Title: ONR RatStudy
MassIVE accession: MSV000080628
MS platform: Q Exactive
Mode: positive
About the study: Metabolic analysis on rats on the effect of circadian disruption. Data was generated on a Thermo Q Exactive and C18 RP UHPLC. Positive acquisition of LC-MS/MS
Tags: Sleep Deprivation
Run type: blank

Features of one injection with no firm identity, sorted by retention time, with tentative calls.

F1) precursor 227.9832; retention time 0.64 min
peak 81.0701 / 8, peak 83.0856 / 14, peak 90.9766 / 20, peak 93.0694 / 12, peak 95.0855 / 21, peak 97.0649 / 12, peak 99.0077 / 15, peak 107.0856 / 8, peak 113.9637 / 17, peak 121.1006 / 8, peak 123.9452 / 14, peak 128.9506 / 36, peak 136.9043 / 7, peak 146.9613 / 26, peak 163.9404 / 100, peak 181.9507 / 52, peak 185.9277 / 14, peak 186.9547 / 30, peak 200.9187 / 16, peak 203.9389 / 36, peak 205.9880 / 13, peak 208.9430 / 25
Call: Likely inorganic or metal-containing ion. Estimated probability 0.80.

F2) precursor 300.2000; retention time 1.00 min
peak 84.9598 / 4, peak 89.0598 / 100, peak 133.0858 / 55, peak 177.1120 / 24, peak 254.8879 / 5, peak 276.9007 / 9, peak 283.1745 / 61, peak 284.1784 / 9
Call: [M+NH4]+ of C12H26O7, probably Hexaethylene glycol, OCCOCCOCCOCCOCCOCCO. Class: Organooxygen compounds. Estimated probability 0.76.
Structure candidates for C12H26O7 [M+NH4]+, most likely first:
  Hexaethylene glycol, OCCOCCOCCOCCOCCOCCO: 0.76
  none of these: 0.24
Assigned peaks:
  m/z 89.0598 C4H9O2+ (piece *CCOCCO)
  m/z 133.0858 C6H13O3+ (piece *CCOCCOCCO)
  m/z 283.1745 C12H27O7+ loss of NH3

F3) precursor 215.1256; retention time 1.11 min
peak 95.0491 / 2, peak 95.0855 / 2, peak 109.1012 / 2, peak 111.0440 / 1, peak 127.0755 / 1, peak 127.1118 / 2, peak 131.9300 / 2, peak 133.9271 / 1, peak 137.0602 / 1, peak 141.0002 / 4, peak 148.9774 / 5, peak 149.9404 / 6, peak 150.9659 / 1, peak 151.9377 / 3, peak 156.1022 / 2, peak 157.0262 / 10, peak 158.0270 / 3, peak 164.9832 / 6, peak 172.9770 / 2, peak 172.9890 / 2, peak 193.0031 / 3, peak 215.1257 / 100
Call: No confident match or formula.

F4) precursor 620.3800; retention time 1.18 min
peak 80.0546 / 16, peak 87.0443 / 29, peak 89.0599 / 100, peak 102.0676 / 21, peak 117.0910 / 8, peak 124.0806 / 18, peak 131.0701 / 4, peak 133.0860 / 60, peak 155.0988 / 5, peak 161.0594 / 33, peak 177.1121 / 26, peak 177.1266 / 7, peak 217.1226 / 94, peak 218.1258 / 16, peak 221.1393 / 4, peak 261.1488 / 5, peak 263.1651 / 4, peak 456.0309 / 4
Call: Unassigned.

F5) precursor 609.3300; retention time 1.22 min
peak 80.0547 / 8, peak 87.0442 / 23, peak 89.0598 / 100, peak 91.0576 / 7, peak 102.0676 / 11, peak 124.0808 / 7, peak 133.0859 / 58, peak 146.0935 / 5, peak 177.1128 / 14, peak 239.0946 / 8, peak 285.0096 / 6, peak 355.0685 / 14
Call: No annotation.

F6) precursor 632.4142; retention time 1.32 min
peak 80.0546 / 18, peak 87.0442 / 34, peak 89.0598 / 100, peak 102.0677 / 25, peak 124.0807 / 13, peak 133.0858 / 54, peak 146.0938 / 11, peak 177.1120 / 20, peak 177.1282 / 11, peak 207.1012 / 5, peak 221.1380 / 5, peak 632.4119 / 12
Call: No annotation.

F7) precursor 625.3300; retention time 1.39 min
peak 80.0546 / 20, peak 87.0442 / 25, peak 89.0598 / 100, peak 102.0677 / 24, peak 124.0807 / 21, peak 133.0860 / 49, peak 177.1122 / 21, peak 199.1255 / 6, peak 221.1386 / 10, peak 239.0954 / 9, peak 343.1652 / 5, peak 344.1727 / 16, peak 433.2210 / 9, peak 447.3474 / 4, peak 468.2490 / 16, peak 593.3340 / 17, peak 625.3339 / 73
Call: Unassigned.

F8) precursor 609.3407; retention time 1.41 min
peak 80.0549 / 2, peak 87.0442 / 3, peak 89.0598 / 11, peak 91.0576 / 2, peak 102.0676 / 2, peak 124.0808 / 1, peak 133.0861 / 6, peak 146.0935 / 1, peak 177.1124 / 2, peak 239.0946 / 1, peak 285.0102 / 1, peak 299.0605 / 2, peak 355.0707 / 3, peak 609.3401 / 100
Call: [M+Na]+ of C34H50O8, probably Cc1cc(CCC(=O)OCCOCCOCCOC(=O)CCc2cc(C)c(O)c(C(C)(C)C)c2)cc(C(C)(C)C)c1O. Class: Benzene and substituted derivatives. Another ion of the same compound would help confirm this. Estimated probability 0.79.
Assigned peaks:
  m/z 87.0442 C4H7O2+
  m/z 609.3401 C34H50NaO8+ (precursor)

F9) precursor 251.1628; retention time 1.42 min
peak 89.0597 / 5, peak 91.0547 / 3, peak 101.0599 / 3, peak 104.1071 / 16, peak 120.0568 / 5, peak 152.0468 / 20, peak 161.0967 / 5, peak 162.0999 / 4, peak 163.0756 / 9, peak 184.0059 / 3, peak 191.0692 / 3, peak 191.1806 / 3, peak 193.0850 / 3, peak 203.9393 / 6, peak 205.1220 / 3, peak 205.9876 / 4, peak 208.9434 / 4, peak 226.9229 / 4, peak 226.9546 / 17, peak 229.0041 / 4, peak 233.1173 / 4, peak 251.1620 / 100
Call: Precursor loses C2H6O to 205.1220.

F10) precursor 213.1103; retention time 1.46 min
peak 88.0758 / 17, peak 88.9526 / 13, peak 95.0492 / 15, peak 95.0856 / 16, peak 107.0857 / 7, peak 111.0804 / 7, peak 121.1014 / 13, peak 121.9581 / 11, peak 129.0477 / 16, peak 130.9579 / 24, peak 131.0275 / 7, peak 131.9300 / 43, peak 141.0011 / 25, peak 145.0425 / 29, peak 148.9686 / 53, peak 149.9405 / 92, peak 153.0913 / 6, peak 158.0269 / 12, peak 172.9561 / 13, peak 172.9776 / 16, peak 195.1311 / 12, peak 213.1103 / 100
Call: Ion formula probably C9H18NaO4+. The call may need more than this one scan. Some main peaks are unassigned, so the spectrum may be mixed.

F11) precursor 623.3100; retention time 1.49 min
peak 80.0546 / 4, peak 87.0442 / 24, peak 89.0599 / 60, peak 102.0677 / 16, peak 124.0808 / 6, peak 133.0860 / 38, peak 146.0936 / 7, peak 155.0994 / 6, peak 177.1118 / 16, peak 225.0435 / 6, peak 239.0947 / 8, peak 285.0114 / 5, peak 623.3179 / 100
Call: Not annotated.

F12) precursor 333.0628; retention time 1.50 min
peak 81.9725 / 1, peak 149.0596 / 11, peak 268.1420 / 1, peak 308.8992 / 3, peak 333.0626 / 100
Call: [M+Na]+ of C12H14N4O4S, probably Sulfadimethoxine, COc1cc(NS(=O)(=O)c2ccc(N)cc2)nc(OC)n1. Class: Benzene and substituted derivatives. Another ion of the same compound would help confirm this. Estimated probability 0.74.
Assigned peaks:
  m/z 81.9725 CHNNaS+
  m/z 149.0596 C9H9O2+ loss of C3H5N4NaO2S
  m/z 333.0626 C12H14N4NaO4S+ (precursor)

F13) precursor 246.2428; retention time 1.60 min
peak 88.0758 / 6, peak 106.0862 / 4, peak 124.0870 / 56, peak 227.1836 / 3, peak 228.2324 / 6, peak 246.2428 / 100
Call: The ion is C14H32NO2+.

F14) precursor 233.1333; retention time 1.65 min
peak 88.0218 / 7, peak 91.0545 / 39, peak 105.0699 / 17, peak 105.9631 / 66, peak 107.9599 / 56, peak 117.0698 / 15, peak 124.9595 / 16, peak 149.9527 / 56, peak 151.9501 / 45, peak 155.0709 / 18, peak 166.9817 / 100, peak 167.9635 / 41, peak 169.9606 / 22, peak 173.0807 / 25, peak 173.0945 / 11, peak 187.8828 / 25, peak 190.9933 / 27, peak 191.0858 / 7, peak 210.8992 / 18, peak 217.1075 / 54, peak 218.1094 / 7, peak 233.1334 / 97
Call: Ion formula probably C18H17+. This scan alone may not settle the call. Some main peaks are unassigned, so the spectrum may be mixed.

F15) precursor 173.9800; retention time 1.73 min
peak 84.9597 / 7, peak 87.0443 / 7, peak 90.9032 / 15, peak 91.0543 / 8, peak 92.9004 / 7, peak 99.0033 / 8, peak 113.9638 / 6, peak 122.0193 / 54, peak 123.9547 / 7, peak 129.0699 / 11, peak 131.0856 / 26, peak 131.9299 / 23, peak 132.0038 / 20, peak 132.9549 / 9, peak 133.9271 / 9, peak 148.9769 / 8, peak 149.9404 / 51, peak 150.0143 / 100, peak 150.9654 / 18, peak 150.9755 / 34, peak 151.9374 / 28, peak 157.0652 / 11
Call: Likely inorganic or metal-containing ion. Estimated probability 0.80.
